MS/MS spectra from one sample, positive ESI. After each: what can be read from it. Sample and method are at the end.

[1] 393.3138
1. 393.3138 | 100 [C28H41O+ (precursor)]
2. 268.1816 | 21 [C19H24O+•]
3. 253.1586 | 8 [C18H21O+]
4. 269.1862 | 5
5. 209.1326 | 4 [C16H17+]
6. 69.0698 | 3 [C5H9+]
7. 155.0850 | 3 [C12H11+]
8. 197.1326 | 3 [C15H17+]
9. 183.1158 | 2
10. 145.1003 | 2 [C11H13+]
11. 267.1742 | 2 [C19H23O+]
12. 97.0647 | 2 [C6H9O+]
13. 224.1554 | 2
14. 157.1010 | 2 [C12H13+]
15. 211.1483 | 2 [C16H19+]
16. 170.1085 | 2
17. 109.1020 | 2 [C8H13+]
18. 181.0996 | 2
19. 241.1565 | 2
20. 173.0961 | 2 [C12H13O+]
21. 169.1005 | 1 [C13H13+]
22. 213.1256 | 1
23. 254.1614 | 1
24. 199.1110 | 1 [C14H15O+]
25. 235.1465 | 1
26. 225.1266 | 1 [C16H17O+]
27. 95.0856 | 1 [C7H11+]
28. 211.1116 | 1 [C15H15O+]
Assignment: Ion formula probably C28H41O+. A better scan would help confirm this. RT = 2144 s.
Structure candidates for C28H40O [M+H]+, most likely first: Ergosta-4,6,8(14),22-tetraen-3-one, CC(C)C(C)C=CC(C)C1CCC2=C3C=CC4=CC(=O)CCC4(C)C3CCC21C (33%) | something else (67%)

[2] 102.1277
1. 102.1277 | 100 [C6H16N+ (precursor)]
2. 74.0968 | 12 [C4H12N+ loss of C2H4]
3. 46.0649 | 11 [C2H8N+ loss of C4H8]
4. 58.0651 | 11 [C3H8N+ loss of C3H8]
5. 59.0604 | 8
6. 58.0358 | 2
7. 100.0762 | 2
8. 98.0598 | 2
9. 72.0793 | 2
10. 75.1028 | 1
11. 99.0646 | 1
Assignment: Ion formula probably C6H16N+. The call may need more than this one scan. RT = 2144 s.
Structure candidates for C6H15N [M+H]+, most likely first: Triethylamine, CCN(CC)CC (44%) | something else (56%)

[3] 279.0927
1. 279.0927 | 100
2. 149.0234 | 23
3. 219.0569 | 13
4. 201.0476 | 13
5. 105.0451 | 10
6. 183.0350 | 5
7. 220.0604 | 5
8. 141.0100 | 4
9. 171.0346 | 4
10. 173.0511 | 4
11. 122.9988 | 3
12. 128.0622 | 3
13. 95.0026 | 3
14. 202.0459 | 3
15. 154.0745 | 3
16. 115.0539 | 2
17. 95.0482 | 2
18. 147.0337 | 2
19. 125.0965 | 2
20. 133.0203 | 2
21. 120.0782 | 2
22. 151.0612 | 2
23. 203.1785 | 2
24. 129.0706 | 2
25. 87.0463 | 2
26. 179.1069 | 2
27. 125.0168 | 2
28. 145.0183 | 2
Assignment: Ion formula probably C18H16OP+. RT = 2144 s

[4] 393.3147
1. 393.3150 | 100 [C28H41O+ (precursor)]
2. 268.1817 | 24 [C19H24O+•]
3. 253.1588 | 9 [C18H21O+]
4. 269.1867 | 6
5. 209.1325 | 5 [C16H17+]
6. 267.1756 | 4
7. 69.0700 | 4 [C5H9+]
8. 224.1552 | 3 [C17H20+•]
9. 170.1084 | 2
10. 109.1014 | 2 [C8H13+]
11. 183.1169 | 2 [C14H15+]
12. 199.1116 | 2 [C14H15O+]
13. 131.0856 | 2 [C10H11+]
14. 157.1005 | 2 [C12H13+]
15. 169.1017 | 2 [C13H13+]
16. 155.0858 | 2 [C12H11+]
17. 173.0977 | 2
18. 171.1166 | 2 [C13H15+]
19. 125.1325 | 2 [C9H17+]
20. 235.1481 | 2 [C18H19+]
21. 97.0646 | 1 [C6H9O+]
22. 197.1328 | 1 [C15H17+]
23. 211.1497 | 1
24. 214.1350 | 1
25. 159.0805 | 1 [C11H11O+]
26. 195.1184 | 1
27. 167.0850 | 1 [C13H11+]
28. 241.1592 | 1 [C17H21O+]
Assignment: Ion formula probably C28H41O+. A better scan would help confirm this. RT = 2145 s.
Structure candidates for C28H40O [M+H]+, most likely first: Ergosta-4,6,8(14),22-tetraen-3-one, CC(C)C(C)C=CC(C)C1CCC2=C3C=CC4=CC(=O)CCC4(C)C3CCC21C (33%) | something else (67%)

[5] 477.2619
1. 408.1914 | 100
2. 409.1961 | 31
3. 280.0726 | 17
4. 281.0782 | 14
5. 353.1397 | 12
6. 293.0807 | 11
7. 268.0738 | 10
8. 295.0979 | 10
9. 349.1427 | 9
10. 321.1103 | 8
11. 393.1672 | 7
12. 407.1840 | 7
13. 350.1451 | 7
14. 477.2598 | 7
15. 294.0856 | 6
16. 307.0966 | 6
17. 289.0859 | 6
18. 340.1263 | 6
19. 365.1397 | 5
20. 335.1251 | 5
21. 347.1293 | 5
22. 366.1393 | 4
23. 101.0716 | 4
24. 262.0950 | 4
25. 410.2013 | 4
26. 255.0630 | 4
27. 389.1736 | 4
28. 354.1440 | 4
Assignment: Likely formula C30H36O5 ([M+H]+, ion C30H37O5+). RT = 2145 s

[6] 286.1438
1. 201.0543 | 100 [C12H9O3+ loss of C5H11N]
2. 286.1451 | 74 [C17H20NO3+ (precursor)]
3. 115.0542 | 55 [C9H7+]
4. 135.0432 | 54 [C8H7O2+]
5. 143.0486 | 34 [C10H7O+]
6. 130.1615 | 24
7. 158.0843 | 19
8. 113.0615 | 17
9. 202.0589 | 13
10. 136.0470 | 13
11. 180.0802 | 12 [C13H10N+]
12. 86.0977 | 11
13. 130.0763 | 11
14. 105.0341 | 11 [C7H5O+]
15. 117.1112 | 10
16. 157.0948 | 10
17. 115.0688 | 9
18. 131.0708 | 9 [C6H11O3+]
19. 173.1151 | 9
20. 102.0462 | 9
21. 116.0580 | 9
22. 243.1974 | 9
23. 152.0745 | 8
24. 159.0477 | 8
25. 228.2322 | 8
26. 243.1733 | 8
27. 89.0387 | 8 [C7H5+]
28. 127.0528 | 8
Assignment: Tentatively Piperine, O=C(C=CC=Cc1ccc2c(c1)OCO2)N1CCCCC1 (C17H19NO3, [M+H]+). Likely class: Benzodioxoles. RT = 2145 s.
Structure candidates for C17H19NO3 [M+H]+, most likely first: Piperine, O=C(C=CC=Cc1ccc2c(c1)OCO2)N1CCCCC1 (56%) | something else (44%)

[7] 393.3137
1. 393.3144 | 100 [C28H41O+ (precursor)]
2. 268.1819 | 22 [C19H24O+•]
3. 253.1586 | 8 [C18H21O+]
4. 269.1870 | 5
5. 209.1318 | 4 [C16H17+]
6. 69.0700 | 3 [C5H9+]
7. 183.1170 | 2 [C14H15+]
8. 197.1328 | 2 [C15H17+]
9. 267.1745 | 2 [C19H23O+]
10. 181.1011 | 2 [C14H13+]
11. 155.0856 | 2 [C12H11+]
12. 157.1014 | 2 [C12H13+]
13. 171.1163 | 2 [C13H15+]
14. 95.0862 | 2 [C7H11+]
15. 169.1013 | 2 [C13H13+]
16. 159.0803 | 2 [C11H11O+]
17. 170.1078 | 1
18. 199.1119 | 1 [C14H15O+]
19. 145.1017 | 1 [C11H13+]
20. 173.0954 | 1 [C12H13O+]
21. 211.1473 | 1 [C16H19+]
22. 109.1011 | 1 [C8H13+]
23. 254.1622 | 1
24. 224.1576 | 1
25. 195.1168 | 1 [C15H15+]
26. 185.0955 | 1 [C13H13O+]
27. 143.0847 | 1 [C11H11+]
28. 223.1481 | 1 [C17H19+]
Assignment: Likely formula C28H40O ([M+H]+, ion C28H41O+). RT = 2145 s.
Structure candidates for C28H40O [M+H]+, most likely first: Ergosta-4,6,8(14),22-tetraen-3-one, CC(C)C(C)C=CC(C)C1CCC2=C3C=CC4=CC(=O)CCC4(C)C3CCC21C (23%) | something else (77%)

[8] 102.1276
1. 102.1274 | 100 [C6H16N+ (precursor)]
2. 58.0647 | 29 [C3H8N+ loss of C3H8]
3. 74.0968 | 10 [C4H12N+ loss of C2H4]
4. 46.0649 | 9 [C2H8N+ loss of C4H8]
5. 59.0608 | 7
6. 72.0815 | 6 [C4H10N+ loss of C2H6]
7. 58.0275 | 2
8. 100.0745 | 2
9. 59.0491 | 2
10. 45.0215 | 2
11. 73.0879 | 2
12. 84.0875 | 1
13. 75.0938 | 1
Assignment: Likely formula C6H15N ([M+H]+, ion C6H16N+). Likely class: Organonitrogen compounds. RT = 2146 s.
Structure candidates for C6H15N [M+H]+, most likely first: Triethylamine, CCN(CC)CC (54%) | something else (46%)

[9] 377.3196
1. 377.3198 | 100 [C28H41+ (precursor)]
2. 251.1793 | 74 [C19H23+]
3. 105.0705 | 35 [C8H9+]
4. 253.1944 | 34 [C19H25+]
5. 125.1342 | 33
6. 109.1002 | 33
7. 237.1626 | 29
8. 169.1012 | 26 [C13H13+]
9. 195.1200 | 25
10. 252.1866 | 23 [C19H24+•]
11. 183.1169 | 22 [C14H15+]
12. 69.0701 | 22 [C5H9+]
13. 280.2620 | 20
14. 81.0706 | 19 [C6H9+]
15. 83.0854 | 18 [C6H11+]
16. 155.0869 | 18
17. 157.1012 | 16 [C12H13+]
18. 197.1331 | 15 [C15H17+]
19. 194.1084 | 14 [C15H14+•]
20. 293.2256 | 14 [C22H29+ loss of C6H12]
21. 211.1460 | 14
22. 143.0868 | 14
23. 219.0577 | 13
24. 91.0646 | 12
25. 321.2615 | 12
26. 158.1055 | 12
27. 245.2286 | 11
28. 279.0953 | 11
Assignment: Ion formula probably C28H41+. RT = 2147 s.
Structure candidates for C28H44O2 [M+H-2H2O]+, most likely first: 5,6-Epoxyergosterol, CC(C)C(C)C=CC(C)C1CCC2C3=CC4OC45CC(O)CCC5(C)C3CCC21C (12%) | 1alpha-hydroxyvitamin D2, C=C1C(=CC=C2CCCC3(C)C2CCC3C(C)C=CC(C)C(C)C)CC(O)CC1O (10%) | something else (78%)

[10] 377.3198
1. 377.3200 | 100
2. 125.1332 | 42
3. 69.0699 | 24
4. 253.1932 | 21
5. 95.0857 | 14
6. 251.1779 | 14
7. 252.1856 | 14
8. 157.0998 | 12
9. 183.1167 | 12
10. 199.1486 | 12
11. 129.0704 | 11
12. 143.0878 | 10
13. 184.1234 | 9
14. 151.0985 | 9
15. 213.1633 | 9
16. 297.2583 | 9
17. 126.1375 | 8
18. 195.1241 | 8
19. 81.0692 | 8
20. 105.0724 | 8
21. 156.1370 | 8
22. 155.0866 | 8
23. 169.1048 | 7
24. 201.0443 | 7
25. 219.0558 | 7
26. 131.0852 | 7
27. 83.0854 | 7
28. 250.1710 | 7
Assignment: Ion formula probably C28H41+. A better scan would help confirm this. RT = 2149 s

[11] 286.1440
1. 201.0549 | 100 [C12H9O3+ loss of C5H11N]
2. 115.0546 | 51 [C9H7+]
3. 286.1443 | 29 [C17H20NO3+ (precursor)]
4. 135.0441 | 28 [C8H7O2+]
5. 180.0811 | 19 [C13H10N+]
6. 143.0465 | 18
7. 113.0595 | 14 [C6H9O2+]
8. 138.0921 | 12 [C8H12NO+]
9. 202.0581 | 10
10. 243.0648 | 10
11. 130.0668 | 9
12. 156.0706 | 9
13. 144.0538 | 8
14. 159.0447 | 8 [C10H7O2+]
15. 227.0666 | 8
16. 189.0552 | 7 [C11H9O3+ loss of C6H11N]
17. 195.1235 | 7
18. 112.0765 | 6 [C6H10NO+]
19. 135.1163 | 6 [C10H15+]
20. 160.1181 | 6
21. 60.0440 | 6 [C2H6NO+]
22. 94.0423 | 6
23. 95.0503 | 6
24. 55.0572 | 6
25. 172.0467 | 6
26. 155.0606 | 6
27. 157.0864 | 6 [C8H13O3+]
28. 258.2794 | 6
Assignment: Tentatively Piperine, O=C(C=CC=Cc1ccc2c(c1)OCO2)N1CCCCC1 (C17H19NO3, [M+H]+). Likely class: Benzodioxoles. A better scan would help confirm this. RT = 2149 s.
Structure candidates for C17H19NO3 [M+H]+, most likely first: Piperine, O=C(C=CC=Cc1ccc2c(c1)OCO2)N1CCCCC1 (52%) | O=C(C=CC=CC1=CC2=CCOC2=CO1)N1CCCCC1 (3%) | something else (45%)

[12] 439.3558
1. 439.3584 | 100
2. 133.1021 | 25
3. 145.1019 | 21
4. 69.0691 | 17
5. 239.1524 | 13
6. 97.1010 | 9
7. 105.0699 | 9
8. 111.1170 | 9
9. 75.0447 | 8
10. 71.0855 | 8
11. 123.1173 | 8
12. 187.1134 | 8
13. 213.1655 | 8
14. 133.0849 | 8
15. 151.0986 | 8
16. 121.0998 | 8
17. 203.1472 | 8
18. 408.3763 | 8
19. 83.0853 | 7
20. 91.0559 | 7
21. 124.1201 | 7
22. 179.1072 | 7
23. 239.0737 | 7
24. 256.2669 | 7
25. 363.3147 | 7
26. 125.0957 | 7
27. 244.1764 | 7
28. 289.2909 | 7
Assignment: Composition C30H47O2+; not identified further. RT = 2154 s

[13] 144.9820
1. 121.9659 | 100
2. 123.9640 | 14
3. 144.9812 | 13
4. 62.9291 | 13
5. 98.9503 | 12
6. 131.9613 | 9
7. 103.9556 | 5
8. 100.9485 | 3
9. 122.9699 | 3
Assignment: Reads as inorganic or metal-containing ion. RT = 2156 s

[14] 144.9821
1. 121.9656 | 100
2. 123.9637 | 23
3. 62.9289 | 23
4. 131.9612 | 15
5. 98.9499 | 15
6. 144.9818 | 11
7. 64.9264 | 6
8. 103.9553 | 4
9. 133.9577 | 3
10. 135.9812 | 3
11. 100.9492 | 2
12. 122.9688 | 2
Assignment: Reads as inorganic or metal-containing ion. RT = 2157 s

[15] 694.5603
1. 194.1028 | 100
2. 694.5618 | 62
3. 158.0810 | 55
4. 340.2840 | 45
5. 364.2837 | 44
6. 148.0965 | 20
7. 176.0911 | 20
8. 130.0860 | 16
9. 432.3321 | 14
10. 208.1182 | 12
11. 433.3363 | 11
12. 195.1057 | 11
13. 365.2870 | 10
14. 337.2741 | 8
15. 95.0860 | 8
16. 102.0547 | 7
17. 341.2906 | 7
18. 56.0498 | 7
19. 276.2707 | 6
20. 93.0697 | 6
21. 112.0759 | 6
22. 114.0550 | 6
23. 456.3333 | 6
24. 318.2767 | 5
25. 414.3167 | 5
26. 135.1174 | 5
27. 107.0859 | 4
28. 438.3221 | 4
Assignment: Small ions: 158.0810 C7H12NO3+, 148.0965 C6H14NO3+, 130.0860 C6H12NO2+, 114.0550 C5H8NO2+, 112.0759 C6H10NO+, 102.0547 C4H8NO2+, 95.0860 C7H11+, 93.0697 C7H9+, 56.0498 C3H6N+. Formula: undetermined. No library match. RT = 2161 s

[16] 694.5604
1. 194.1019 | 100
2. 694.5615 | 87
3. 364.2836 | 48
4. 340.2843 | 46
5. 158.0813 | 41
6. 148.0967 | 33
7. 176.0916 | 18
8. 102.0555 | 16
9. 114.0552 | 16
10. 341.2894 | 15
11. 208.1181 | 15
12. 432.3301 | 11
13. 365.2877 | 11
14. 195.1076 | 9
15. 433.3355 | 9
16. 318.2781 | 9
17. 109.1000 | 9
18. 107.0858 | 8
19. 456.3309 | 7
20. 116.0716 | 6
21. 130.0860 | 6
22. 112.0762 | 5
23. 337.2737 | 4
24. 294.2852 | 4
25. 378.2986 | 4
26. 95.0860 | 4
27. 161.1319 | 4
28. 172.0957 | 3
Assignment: Candidate ion formulas, none certain: C41H76NO7+ (score 0.64, explains 74%). Top candidate: [M+H]+ of C41H75NO7. Under C41H76NO7+: main product ions: 456.3309 C25H46NO6+, 364.2836 C22H38NO3+, 340.2843 C20H38NO3+, 337.2737 C21H37O3+, 318.2781 C21H36NO+, 208.1181 C8H18NO5+, 194.1019 C7H16NO5+, 176.0916 C7H14NO4+, 158.0813 C7H12NO3+, 148.0967 C6H14NO3+, 130.0860 C6H12NO2+, 116.0716 C5H10NO2+, 114.0552 C5H8NO2+, 112.0762 C6H10NO+, 107.0858 C8H11+, 102.0555 C4H8NO2+. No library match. RT = 2162 s

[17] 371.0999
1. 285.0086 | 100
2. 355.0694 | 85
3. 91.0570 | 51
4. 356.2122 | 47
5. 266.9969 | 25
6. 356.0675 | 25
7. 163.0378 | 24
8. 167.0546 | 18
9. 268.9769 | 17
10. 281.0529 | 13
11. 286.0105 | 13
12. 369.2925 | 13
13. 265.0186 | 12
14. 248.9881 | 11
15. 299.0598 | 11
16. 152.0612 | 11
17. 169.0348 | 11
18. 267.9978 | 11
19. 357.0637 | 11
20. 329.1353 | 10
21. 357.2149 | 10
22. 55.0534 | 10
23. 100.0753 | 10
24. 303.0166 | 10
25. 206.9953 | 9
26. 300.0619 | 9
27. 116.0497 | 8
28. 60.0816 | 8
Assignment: Small ions: 116.0497 C8H6N+, 100.0753 C5H10NO+. Formula: undetermined. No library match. RT = 2163 s

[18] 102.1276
1. 102.1277 | 100 [C6H16N+ (precursor)]
2. 58.0650 | 25 [C3H8N+ loss of C3H8]
3. 74.0967 | 19 [C4H12N+ loss of C2H4]
4. 59.0604 | 9
5. 72.0809 | 6 [C4H10N+ loss of C2H6]
6. 46.0649 | 5 [C2H8N+ loss of C4H8]
7. 100.0755 | 1
8. 75.1004 | 1
9. 53.9970 | 1
10. 57.0602 | 1
11. 68.0440 | 1
12. 58.0303 | 1
13. 73.0881 | 1
14. 47.0677 | 1
15. 60.0613 | 1
Assignment: Likely formula C6H15N ([M+H]+, ion C6H16N+). Likely class: Organonitrogen compounds. RT = 2164 s.
Structure candidates for C6H15N [M+H]+, most likely first: Triethylamine, CCN(CC)CC (55%) | something else (45%)

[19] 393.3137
1. 393.3153 | 100 [C28H41O+ (precursor)]
2. 268.1823 | 23 [C19H24O+•]
3. 253.1587 | 13 [C18H21O+]
4. 209.1323 | 7 [C16H17+]
5. 269.1881 | 7
6. 197.1327 | 4 [C15H17+]
7. 109.1017 | 4 [C8H13+]
8. 267.1746 | 4 [C19H23O+]
9. 183.1174 | 3 [C14H15+]
10. 169.1014 | 3 [C13H13+]
11. 159.0803 | 3 [C11H11O+]
12. 235.1491 | 3 [C18H19+]
13. 157.1011 | 3 [C12H13+]
14. 69.0696 | 3 [C5H9+]
15. 224.1549 | 3
16. 155.0863 | 3 [C12H11+]
17. 214.1350 | 3 [C15H18O+•]
18. 181.1011 | 3 [C14H13+]
19. 125.1330 | 3 [C9H17+]
20. 170.1084 | 3 [C13H14+•]
21. 211.1472 | 3 [C16H19+]
22. 145.1006 | 2 [C11H13+]
23. 199.1114 | 2 [C14H15O+]
24. 97.0650 | 2 [C6H9O+]
25. 225.1641 | 2 [C17H21+]
26. 91.0539 | 2 [C7H7+]
27. 213.1269 | 2 [C15H17O+]
28. 210.1355 | 2
Assignment: Likely formula C28H40O ([M+H]+, ion C28H41O+). RT = 2164 s.
Structure candidates for C28H40O [M+H]+, most likely first: Ergosta-4,6,8(14),22-tetraen-3-one, CC(C)C(C)C=CC(C)C1CCC2=C3C=CC4=CC(=O)CCC4(C)C3CCC21C (24%) | something else (76%)

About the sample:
Species: Stereospermum acuminatissimum
Study design: Dereplication of iridoid-type compounds in an extract of Stereospermum acuminatissimum using GNPS molecular networking.
Dataset: extraction of irridoids from stereospermum genus.
